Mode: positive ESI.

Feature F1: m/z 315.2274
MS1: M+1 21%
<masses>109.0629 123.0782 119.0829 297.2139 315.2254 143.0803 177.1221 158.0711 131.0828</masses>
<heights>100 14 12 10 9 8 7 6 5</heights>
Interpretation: [M+H]+ of C21H30O2; a weak lead is progesterone, CC(=O)C1CCC2C3CCC4=CC(=O)CCC4(C)C3CCC12C or something close to it. This scan alone may not settle the call. tR 546 s. Energy setting: 23.
Assigned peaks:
  109.0629 = C7H9O+
Ranked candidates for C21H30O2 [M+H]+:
  progesterone, CC(=O)C1CCC2C3CCC4=CC(=O)CCC4(C)C3CCC12C (0.47)
  CC(=O)C1CCC2C1CCC1(C)C2CCC2=CC(=O)CCC21C (0.14)
  C=C1CCC(O)CC1=CC=C1CCCC2(C)C(C(C)=O)CCC12 (0.09)
  CC(C)C12CCC3C(CCC4=CC(=O)CCC43C)C1CCC2=O (0.05)
  CC(=O)C1CCC2C3CCC4=CCC(=O)CC4(C)C3CCC12C (0.03)
  none of these (0.22)

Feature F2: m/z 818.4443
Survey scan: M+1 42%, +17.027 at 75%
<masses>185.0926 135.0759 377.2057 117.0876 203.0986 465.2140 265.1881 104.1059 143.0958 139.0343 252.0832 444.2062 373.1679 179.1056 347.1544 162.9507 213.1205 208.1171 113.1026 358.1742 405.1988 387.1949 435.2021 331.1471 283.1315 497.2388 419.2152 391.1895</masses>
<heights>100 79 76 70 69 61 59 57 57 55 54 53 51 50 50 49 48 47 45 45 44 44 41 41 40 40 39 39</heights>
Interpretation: By mass alone: 104.1059 C5H14NO+. tR 548 s. Energy setting: 63.

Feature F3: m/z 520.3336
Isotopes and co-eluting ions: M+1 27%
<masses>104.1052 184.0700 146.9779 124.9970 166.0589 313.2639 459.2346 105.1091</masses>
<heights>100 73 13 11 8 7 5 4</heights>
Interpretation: Tentatively the lipid LPC 18:2 (C26H50NO7P, [M+H]+). This ion alone may not settle the call. tR 551 s. Energy setting: 39.
Assigned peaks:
  104.1052 = C5H14NO+

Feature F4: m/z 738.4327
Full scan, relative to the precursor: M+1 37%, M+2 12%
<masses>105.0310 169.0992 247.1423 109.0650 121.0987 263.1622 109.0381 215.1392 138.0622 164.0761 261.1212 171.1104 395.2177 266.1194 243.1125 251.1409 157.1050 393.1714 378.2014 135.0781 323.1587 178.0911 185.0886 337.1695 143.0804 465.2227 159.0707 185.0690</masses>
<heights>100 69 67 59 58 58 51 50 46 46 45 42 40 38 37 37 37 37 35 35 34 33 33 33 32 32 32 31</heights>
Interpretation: By mass alone: 169.0992 C13H13+, 143.0804 C6H11N2O2+, 109.0381 C5H5N2O+. tR 552 s. Energy setting: 57.

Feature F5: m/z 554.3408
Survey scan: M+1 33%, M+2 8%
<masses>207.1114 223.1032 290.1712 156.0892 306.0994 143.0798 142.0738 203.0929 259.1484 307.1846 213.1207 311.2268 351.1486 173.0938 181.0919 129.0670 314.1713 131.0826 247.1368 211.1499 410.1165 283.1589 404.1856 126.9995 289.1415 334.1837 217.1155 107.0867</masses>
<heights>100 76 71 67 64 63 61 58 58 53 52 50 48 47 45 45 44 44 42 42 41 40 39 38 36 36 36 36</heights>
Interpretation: By mass alone: 143.0798 C6H11N2O2+. tR 552 s. Energy setting: 42.

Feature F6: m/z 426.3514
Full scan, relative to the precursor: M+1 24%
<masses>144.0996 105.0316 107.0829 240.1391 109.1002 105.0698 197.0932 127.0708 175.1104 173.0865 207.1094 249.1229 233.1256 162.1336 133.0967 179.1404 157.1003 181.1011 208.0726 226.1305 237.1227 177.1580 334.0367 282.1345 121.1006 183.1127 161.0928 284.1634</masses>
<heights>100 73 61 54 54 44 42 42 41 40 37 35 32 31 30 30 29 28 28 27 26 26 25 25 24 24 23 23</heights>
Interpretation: By mass alone: 157.1003 C12H13+, 121.1006 C9H13+, 109.1002 C8H13+, 105.0698 C8H9+. tR 552 s. Energy setting: 32.

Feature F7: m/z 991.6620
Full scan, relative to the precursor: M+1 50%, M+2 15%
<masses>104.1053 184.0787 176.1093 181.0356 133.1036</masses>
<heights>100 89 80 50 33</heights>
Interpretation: Ion formula probably C48H101N2O14P2+. This ion alone may not settle the call. tR 554 s. Energy setting: 77.

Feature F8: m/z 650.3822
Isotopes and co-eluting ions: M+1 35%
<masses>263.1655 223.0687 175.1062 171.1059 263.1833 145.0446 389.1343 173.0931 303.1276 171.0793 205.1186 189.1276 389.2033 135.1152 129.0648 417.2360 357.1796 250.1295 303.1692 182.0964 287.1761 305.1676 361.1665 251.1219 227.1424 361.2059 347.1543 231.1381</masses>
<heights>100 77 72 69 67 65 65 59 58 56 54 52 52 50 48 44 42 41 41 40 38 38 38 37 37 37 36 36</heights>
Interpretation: By mass alone: 135.1152 C10H15+, 129.0648 C5H9N2O2+. tR 554 s. Energy setting: 50.

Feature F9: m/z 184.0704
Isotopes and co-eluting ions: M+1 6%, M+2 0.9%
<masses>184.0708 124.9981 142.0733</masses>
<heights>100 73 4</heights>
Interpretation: Ion formula probably C7H10N3O3+. This scan alone may not settle the call. tR 554 s. Energy setting: 12.

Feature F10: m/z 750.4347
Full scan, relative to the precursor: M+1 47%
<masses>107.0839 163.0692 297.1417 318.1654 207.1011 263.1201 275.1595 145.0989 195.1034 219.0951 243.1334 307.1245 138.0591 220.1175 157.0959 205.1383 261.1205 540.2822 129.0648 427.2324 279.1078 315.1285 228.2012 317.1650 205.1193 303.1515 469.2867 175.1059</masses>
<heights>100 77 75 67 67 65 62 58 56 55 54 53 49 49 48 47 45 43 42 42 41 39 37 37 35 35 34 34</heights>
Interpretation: By mass alone: 129.0648 C5H9N2O2+, 107.0839 C8H11+. tR 559 s. Energy setting: 58.

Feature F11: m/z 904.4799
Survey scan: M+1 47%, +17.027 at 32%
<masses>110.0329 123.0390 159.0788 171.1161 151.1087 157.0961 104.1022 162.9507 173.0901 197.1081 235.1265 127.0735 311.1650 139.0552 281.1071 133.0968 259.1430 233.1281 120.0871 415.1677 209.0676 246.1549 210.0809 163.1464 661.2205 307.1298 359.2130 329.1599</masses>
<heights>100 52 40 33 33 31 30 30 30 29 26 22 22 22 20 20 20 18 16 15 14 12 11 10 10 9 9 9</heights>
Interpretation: By mass alone: 173.0901 C7H13N2O3+, 171.1161 C13H15+, 163.1464 C12H19+. tR 560 s. Energy setting: 70.

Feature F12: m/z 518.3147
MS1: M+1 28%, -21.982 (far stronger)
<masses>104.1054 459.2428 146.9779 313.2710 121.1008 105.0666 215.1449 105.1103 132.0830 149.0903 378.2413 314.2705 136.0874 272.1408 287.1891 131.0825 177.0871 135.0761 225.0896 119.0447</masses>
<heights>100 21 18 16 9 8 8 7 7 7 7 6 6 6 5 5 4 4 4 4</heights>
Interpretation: Likely the lipid LPC 16:0 (C24H50NO7P, [M+Na]+). This scan alone may not settle the call. tR 562 s. Energy setting: 39.
Assigned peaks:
  104.1054 = C5H14NO+
  121.1008 = C9H13+
  135.0761 = C7H12NaO+
  313.2710 = C19H37O3+
  459.2428 = C21H41NaO7P+ (loss of C3H9N)

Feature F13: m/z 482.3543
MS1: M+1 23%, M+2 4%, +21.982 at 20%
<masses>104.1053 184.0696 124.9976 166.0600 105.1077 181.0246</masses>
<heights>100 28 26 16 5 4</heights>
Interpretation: Tentatively the lipid LPC O-16:0 (C24H52NO6P, [M+H]+). This scan alone may not settle the call. tR 562 s. Energy setting: 36.
Assigned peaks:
  104.1053 = C5H14NO+
  181.0246 = C5H10O5P+

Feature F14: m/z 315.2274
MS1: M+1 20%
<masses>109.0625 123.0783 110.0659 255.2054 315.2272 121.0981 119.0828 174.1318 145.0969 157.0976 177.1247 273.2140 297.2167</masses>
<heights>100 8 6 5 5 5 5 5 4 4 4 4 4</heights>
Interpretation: The ion is C21H31O2+. This scan alone may not settle the call. Some main peaks are unassigned, so the spectrum may be mixed. tR 565 s. Energy setting: 23.

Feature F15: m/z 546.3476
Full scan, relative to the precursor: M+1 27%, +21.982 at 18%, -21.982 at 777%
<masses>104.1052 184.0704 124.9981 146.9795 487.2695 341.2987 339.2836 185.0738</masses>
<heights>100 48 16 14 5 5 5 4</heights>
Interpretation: Ion formula probably C26H54NNaO7P+. Likely class: Glycerophospholipids. tR 565 s. Energy setting: 41.
Assigned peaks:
  104.1052 = C5H14NO+
  184.0704 = C9H12O4+•
  339.2836 = C19H40NaO3+

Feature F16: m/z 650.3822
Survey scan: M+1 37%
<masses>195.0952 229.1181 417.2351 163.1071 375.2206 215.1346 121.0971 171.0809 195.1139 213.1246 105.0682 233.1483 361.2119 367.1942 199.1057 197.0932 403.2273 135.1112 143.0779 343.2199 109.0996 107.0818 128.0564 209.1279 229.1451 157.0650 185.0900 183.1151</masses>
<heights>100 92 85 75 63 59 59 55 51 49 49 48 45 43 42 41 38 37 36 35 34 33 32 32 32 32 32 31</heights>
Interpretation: By mass alone: 135.1112 C5H15N2O2+, 109.0996 C8H13+, 105.0682 C8H9+. tR 565 s. Energy setting: 50.

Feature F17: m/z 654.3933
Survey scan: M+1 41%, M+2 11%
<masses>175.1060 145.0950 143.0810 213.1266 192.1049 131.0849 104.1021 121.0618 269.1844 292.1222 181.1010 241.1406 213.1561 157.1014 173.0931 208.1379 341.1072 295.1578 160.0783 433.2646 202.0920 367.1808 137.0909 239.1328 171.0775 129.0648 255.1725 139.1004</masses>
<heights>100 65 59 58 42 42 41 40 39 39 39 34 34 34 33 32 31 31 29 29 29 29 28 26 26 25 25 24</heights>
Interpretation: By mass alone: 131.0849 C10H11+, 129.0648 C5H9N2O2+. tR 567 s. Energy setting: 50.

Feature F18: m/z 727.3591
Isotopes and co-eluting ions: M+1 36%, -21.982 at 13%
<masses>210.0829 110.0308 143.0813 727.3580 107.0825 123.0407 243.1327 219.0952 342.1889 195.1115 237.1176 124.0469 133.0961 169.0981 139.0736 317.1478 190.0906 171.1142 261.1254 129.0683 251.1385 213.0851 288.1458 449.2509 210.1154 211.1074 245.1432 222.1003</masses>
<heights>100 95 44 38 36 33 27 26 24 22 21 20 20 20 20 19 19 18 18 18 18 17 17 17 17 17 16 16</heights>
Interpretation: By mass alone: 133.0961 C5H13N2O2+, 129.0683 C10H9+. tR 567 s. Energy setting: 56.

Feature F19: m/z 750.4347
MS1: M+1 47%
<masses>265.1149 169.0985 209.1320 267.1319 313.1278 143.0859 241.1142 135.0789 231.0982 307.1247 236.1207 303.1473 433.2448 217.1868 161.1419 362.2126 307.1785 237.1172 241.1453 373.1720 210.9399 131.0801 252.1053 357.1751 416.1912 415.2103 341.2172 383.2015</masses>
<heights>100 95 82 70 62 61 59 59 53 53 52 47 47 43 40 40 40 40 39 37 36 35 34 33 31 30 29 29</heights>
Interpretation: By mass alone: 131.0801 C5H11N2O2+. tR 570 s. Energy setting: 58.

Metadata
Organism: Homo sapiens
Mass spectrometer: Agilent 6550 QTOF
Material: follicular fluid
Clinical group: unexplained infertility
Method: RPLC positive mode
Run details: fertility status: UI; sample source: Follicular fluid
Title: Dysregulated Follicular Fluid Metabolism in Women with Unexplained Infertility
